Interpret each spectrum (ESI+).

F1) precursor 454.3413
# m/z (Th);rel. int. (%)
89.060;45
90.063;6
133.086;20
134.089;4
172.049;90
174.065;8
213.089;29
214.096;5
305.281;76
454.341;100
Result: Small ions: 172.049 C9H6N3O+, 133.086 C6H13O3+, 89.060 C4H9O2+. Often a marker: 133.086 (polyethylene glycol unit), 89.060 (polyethylene glycol unit); isomers are possible. RT = 15.8 min

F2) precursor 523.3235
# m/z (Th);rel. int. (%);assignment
81.070;8;C6H9+
83.085;7;C6H11+
89.059;9;
95.085;8;C7H11+
97.101;8;C7H13+
109.101;7;C8H13+
121.100;5;C9H13+
135.116;4;C10H15+
159.065;17;C7H11O4+
181.047;24;C7H10NaO4+
247.241;5;C18H31+
265.251;13;C18H33O+
305.246;7;
365.266;45;C20H38NaO4+ (C7H10O4 lost)
381.300;62;C23H41O4+ (C4H7NaO4 lost)
403.282;46;
463.303;100;C25H44NaO6+ (C2H4O2 lost)
523.323;23;precursor
Result: Ion C27H48NaO8+, likely [M+Na]+ of C27H48O8; structure open. RT = 15.7 min.
Ranked candidates for C27H48O8 [M+Na]+: 2,3-diacetyloxypropyl 12-acetyloxyoctadecanoate, CCCCCCC(CCCCCCCCCCC(=O)OCC(COC(C)=O)OC(C)=O)OC(C)=O 30%; 1,3-diacetyloxypropan-2-yl 12-acetyloxyoctadecanoate, CCCCCCC(CCCCCCCCCCC(=O)OC(COC(C)=O)COC(C)=O)OC(C)=O 13%; CCCCCCCC(CCCCCCCCCC(=O)OCC(COC(C)=O)OC(C)=O)OC(C)=O 10%; 2,3-diacetyloxypropyl 10-acetyloxyoctadecanoate, CCCCCCCCC(CCCCCCCCC(=O)OCC(COC(C)=O)OC(C)=O)OC(C)=O 5%; 2,3-diacetyloxypropyl 3-acetyloxyoctadecanoate, CCCCCCCCCCCCCCCC(CC(=O)OCC(COC(C)=O)OC(C)=O)OC(C)=O 4%; not listed 38%

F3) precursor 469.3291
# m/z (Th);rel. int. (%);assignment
89.060;34;
90.063;6;
133.086;11;
134.089;4;
187.037;100;C9H8NaO3+
Result: Best ion formula, uncertain: C28H46NaO4+. Another ion of the same compound would help confirm this. RT = 15.8 min

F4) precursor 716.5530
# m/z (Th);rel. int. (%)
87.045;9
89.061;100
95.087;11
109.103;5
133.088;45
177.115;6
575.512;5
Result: Best ion formula, uncertain: C36H78NO12+. This scan alone may not settle the call. RT = 15.7 min

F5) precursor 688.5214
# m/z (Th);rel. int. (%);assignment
87.044;12;C4H7O2+
89.059;100;C4H9O2+
133.086;44;C6H13O3+
177.112;6;C8H17O4+
Result: Ion C34H74NO12+, likely [M+NH4]+ of C34H70O12; structure open. Likely class: Organooxygen compounds. RT = 15.7 min.
Ranked candidates for C34H70O12 [M+NH4]+: CCCCCCCCCCCCOCCOCCOCCOCCOCCOCCOCCOCCOCCOCCOCCO 36%; CCCCCCCCCCC(C)OCCOCCOCCOCCOCCOCCOCCOCCOCCOCCOCCO (in silico) 4%; not listed 60%

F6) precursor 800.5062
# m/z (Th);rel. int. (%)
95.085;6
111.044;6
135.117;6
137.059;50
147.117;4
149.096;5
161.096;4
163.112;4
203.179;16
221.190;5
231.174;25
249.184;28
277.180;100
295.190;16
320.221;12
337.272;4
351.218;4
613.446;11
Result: Small ions: 135.117 C10H15+, 111.044 C6H7O2+, 95.085 C7H11+. RT = 15.7 min

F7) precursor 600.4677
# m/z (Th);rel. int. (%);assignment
89.060;88;C4H9O2+
119.085;31;C9H11+
133.086;42;C6H13O3+
145.101;27;C11H13+
157.101;26;C12H13+
163.112;39;C11H15O+
165.091;85;C10H13O2+
181.122;38;C11H17O2+
203.143;46;C14H19O+
221.154;100;C14H21O2+
247.169;33;C16H23O2+
313.216;24;C21H29O2+
325.216;28;C22H29O2+
340.239;57;
352.239;26;
425.268;30;
427.283;26;
440.291;39;
Result: Likely Polidocanol, CCCCCCCCCCCCOCCOCCOCCOCCOCCOCCOCCOCCOCCO or a close isomer (C30H62O10, [M+NH4]+). RT = 15.8 min.
Ranked candidates for C30H62O10 [M+NH4]+: Polidocanol, CCCCCCCCCCCCOCCOCCOCCOCCOCCOCCOCCOCCOCCO 38%; not listed 62%

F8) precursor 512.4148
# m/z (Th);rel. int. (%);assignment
89.059;100;C4H9O2+
90.063;18;
133.086;48;C6H13O3+
134.089;11;
268.167;50;C15H24O4+•
268.199;5;
Result: Tentatively Dodecylheptaglycol, CCCCCCCCCCCCOCCOCCOCCOCCOCCOCCOCCO or a related isomer (C26H54O8, [M+NH4]+). Likely class: Organooxygen compounds. RT = 15.7 min.
Ranked candidates for C26H54O8 [M+NH4]+: Dodecylheptaglycol, CCCCCCCCCCCCOCCOCCOCCOCCOCCOCCOCCO 32%; not listed 68%

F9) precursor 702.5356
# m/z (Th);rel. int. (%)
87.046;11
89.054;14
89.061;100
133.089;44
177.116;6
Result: Best ion formula, uncertain: C35H76NO12+. Some main peaks are unassigned, so the spectrum may be mixed. RT = 15.8 min

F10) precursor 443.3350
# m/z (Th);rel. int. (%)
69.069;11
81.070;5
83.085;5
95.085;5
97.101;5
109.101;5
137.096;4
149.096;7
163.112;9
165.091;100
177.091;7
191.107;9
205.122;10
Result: Small ions: 165.091 C10H13O2+, 163.112 C11H15O+, 149.096 C10H13O+, 83.085 C6H11+, 81.070 C6H9+, 69.069 C5H9+. Ranked ion formulas (unconfirmed): C23H48NaO6+ (score 0.09, explains 90%). RT = 15.7 min

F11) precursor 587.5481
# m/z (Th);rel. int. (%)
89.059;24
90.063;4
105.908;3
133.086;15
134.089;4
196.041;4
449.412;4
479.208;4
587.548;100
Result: Best ion formula, uncertain: C36H72N2NaO2+. Another ion of the same compound would help confirm this. RT = 15.7 min

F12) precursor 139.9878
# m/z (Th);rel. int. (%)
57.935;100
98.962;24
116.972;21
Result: Reads as inorganic or metal-containing ion. RT = 15.7 min

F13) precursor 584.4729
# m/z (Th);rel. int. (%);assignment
89.060;100;C4H9O2+
105.070;13;C8H9+
119.085;22;C9H11+
121.101;15;C9H13+
123.080;13;C8H11O+
133.086;50;C6H13O3+
133.101;15;C10H13+
145.101;41;C11H13+
147.080;12;C10H11O+
157.101;26;C12H13+
159.117;22;C12H15+
165.091;35;C10H13O2+
171.117;17;C13H15+
203.143;22;C14H19O+
221.154;46;C14H21O2+
287.201;21;C19H27O2+
352.239;23;
365.247;13;
Result: Ion C30H66NO9+, likely [M+NH4]+ of C30H62O9; structure open. Likely class: Organooxygen compounds. This scan alone may not settle the call. RT = 15.8 min.
Ranked candidates for C30H62O9 [M+NH4]+: CCCCCCCCCCCCCCOCCOCCOCCOCCOCCOCCOCCOCCO 36%; not listed 64%

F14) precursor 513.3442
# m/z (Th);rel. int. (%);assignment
89.059;100;
90.063;17;
133.086;45;
134.089;10;
177.112;6;
268.167;27;C16H23NNaO+
Result: Best ion formula, uncertain: C32H46N2NaO2+. Another ion of the same compound would help confirm this. RT = 15.7 min

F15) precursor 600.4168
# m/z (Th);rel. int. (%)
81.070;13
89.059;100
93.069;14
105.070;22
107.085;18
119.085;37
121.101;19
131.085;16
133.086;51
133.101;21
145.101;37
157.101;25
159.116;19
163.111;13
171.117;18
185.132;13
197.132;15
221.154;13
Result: Small ions: 171.117 C13H15+, 163.111 C11H15O+, 159.116 C12H15+, 157.101 C12H13+, 145.101 C11H13+, 133.101 C10H13+, 133.086 C6H13O3+, 131.085 C10H11+, 121.101 C9H13+, 119.085 C9H11+, 107.085 C8H11+, 105.070 C8H9+, 93.069 C7H9+, 89.059 C4H9O2+, 81.070 C6H9+. Often a marker: 133.086 (polyethylene glycol unit), 89.059 (polyethylene glycol unit); isomers are possible. RT = 15.7 min

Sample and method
Sample origin: Piper arboreum
Preparation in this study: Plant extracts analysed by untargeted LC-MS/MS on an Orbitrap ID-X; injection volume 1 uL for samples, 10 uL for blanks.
This injection: method: Orbitrap ID-X, LC-MS/MS
Data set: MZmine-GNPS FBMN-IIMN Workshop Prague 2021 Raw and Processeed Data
